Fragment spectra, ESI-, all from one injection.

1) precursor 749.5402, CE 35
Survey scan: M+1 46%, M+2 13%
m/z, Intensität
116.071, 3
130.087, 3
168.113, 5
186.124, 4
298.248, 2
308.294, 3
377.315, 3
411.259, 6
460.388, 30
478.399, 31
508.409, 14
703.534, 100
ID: Ion formula probably C41H73N4O8-. It comes off at 247 s.
Peak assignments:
m/z 168.113 C8H14N3O-
m/z 411.259 C20H35N4O5-
m/z 460.388 C28H50N3O2-
m/z 478.399 C28H52N3O3-
m/z 508.409 C29H54N3O4-
m/z 703.534 C40H71N4O6- (loss of CH2O2)

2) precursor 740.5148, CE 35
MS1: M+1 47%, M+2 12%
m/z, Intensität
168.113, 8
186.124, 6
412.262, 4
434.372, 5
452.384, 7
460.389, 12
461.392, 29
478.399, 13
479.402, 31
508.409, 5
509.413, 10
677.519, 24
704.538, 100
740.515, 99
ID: Precursor loses HCl to 704.538. No formula scored well. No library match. It comes off at 247 s.

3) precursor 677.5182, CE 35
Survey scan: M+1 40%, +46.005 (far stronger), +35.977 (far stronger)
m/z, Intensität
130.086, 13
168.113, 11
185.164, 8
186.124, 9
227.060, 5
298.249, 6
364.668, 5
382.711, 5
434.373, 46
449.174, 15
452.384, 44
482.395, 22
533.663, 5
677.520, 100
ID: No formula scored well. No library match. It comes off at 249 s.

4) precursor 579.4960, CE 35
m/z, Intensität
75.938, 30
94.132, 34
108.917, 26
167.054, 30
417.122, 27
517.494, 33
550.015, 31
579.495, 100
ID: Ion formula probably C36H67O5-. This scan alone may not settle the call. It comes off at 249 s.

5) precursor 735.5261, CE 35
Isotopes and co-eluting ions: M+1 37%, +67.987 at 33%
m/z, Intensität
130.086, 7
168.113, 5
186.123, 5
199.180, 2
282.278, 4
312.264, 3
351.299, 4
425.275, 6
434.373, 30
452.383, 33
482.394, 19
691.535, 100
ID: Precursor loses CO2 to 691.535. Ranked ion formulas (unconfirmed): C40H71N4O8- (score 0.26, explains 98%). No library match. It comes off at 252 s.

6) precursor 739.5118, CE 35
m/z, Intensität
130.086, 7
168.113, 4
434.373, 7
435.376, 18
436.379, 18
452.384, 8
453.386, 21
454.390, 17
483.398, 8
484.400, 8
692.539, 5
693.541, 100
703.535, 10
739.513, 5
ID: No formula scored well. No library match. The spectrum may be mixed. It comes off at 256 s.

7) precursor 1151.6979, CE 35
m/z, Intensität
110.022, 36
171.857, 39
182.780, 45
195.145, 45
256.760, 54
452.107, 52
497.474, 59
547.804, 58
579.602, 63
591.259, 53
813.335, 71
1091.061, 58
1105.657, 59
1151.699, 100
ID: Ion formula probably C57H103N2O21-. This scan alone may not settle the call. Some main peaks are unassigned, so the spectrum may be mixed. It comes off at 258 s.

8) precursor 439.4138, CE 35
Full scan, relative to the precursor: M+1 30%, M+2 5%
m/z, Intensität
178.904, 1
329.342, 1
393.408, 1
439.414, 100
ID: Composition C28H55O3-; not identified further. It comes off at 261 s.

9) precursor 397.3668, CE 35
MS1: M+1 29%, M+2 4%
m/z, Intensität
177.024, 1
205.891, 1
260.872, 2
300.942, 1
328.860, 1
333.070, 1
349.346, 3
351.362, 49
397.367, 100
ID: Ion formula probably C25H49O3-. This scan alone may not settle the call. It comes off at 265 s.
Peak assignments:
m/z 349.346 C24H45O- (loss of CH4O2)
m/z 351.362 C24H47O- (loss of CH2O2)
m/z 397.367 C25H49O3- (precursor)

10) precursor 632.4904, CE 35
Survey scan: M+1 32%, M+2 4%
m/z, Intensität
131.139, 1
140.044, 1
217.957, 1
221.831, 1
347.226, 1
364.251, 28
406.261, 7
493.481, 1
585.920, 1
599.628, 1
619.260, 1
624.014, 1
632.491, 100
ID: Ion C35H70NO6S-, likely [M-H]- of C35H71NO6S; structure open. Class: Fatty Acyls. It comes off at 267 s.
Possible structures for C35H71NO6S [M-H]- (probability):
CC(C)CCCCCCCCCCCCC(O)C(CS(=O)(=O)O)NC(=O)CC(O)CCCCCCCCCCCC(C)C (in silico), p=0.19
not listed, p=0.81
Peak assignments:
m/z 364.251 C18H38NO4S-
m/z 406.261 C20H40NO5S-
m/z 632.491 C35H70NO6S- (precursor)

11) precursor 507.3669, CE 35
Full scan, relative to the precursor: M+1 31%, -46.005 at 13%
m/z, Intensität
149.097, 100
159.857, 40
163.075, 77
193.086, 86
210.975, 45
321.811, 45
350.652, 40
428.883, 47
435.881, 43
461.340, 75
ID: Ion formula probably C30H51O6-. Some main peaks are unassigned, so the spectrum may be mixed. It comes off at 268 s.

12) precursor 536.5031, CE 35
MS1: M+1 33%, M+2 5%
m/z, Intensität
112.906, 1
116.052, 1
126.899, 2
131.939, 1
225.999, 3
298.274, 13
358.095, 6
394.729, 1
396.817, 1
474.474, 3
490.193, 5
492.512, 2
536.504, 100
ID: Ion C34H66NO3-, likely [M-H]- of C34H67NO3; structure open. It comes off at 270 s.

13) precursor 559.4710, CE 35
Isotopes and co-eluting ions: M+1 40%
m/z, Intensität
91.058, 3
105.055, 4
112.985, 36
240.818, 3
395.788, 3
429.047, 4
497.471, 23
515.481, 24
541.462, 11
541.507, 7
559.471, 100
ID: Ion C36H63O4-, likely [M-H]- of C36H64O4; structure open. It comes off at 271 s.

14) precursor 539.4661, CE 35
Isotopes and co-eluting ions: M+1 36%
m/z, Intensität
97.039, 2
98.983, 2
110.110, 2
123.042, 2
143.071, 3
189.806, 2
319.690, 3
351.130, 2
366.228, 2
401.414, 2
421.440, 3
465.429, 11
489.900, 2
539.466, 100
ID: Ion formula probably C33H63O5-. It comes off at 272 s.

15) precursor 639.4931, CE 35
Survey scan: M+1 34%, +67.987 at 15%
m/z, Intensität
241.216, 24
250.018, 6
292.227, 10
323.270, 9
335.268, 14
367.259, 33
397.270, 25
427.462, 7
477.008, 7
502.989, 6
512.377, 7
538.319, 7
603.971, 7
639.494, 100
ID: Ion formula probably C36H67N2O7-. It comes off at 275 s.
Possible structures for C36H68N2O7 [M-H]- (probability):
CC(C)CCCCCCCCCCCC(=O)OC(CCCCCCCCCCC(C)C)CC(=O)NCC(=O)NC(CO)C(=O)O, p=0.38
NAGlySer 15:0/16:0, CCCCCCCCCCCCCCC(=O)OC(CCCCCCCC)CCCCCCC(=O)NCC(=O)NC(CO)C(=O)O, p=0.15
Topostin D (D640), CCCCCCCCCCCCCC(CC(=O)NCC(=O)NC(CO)C(=O)O)OC(=O)CCCCCCCCCCCC(C)C, p=0.09
not listed, p=0.38
Peak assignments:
m/z 241.216 C15H29O2-
m/z 292.227 C18H30NO2-
m/z 323.270 C19H35N2O2-
m/z 335.268 C20H35N2O2-
m/z 367.259 C20H35N2O4-
m/z 397.270 C21H37N2O5-
m/z 427.462 C27H59N2O-
m/z 639.494 C36H67N2O7- (precursor)

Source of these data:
Organism or sample type: Homo sapiens
Instrument: Obitrap ID-X Tribrid
Method: HILIC, negative ESI, metabolomics
Time: 872 days post-mortem
Material: tibial bone
Clinical group: deceased body donor
Decomposition stage: Skeletonised
Project: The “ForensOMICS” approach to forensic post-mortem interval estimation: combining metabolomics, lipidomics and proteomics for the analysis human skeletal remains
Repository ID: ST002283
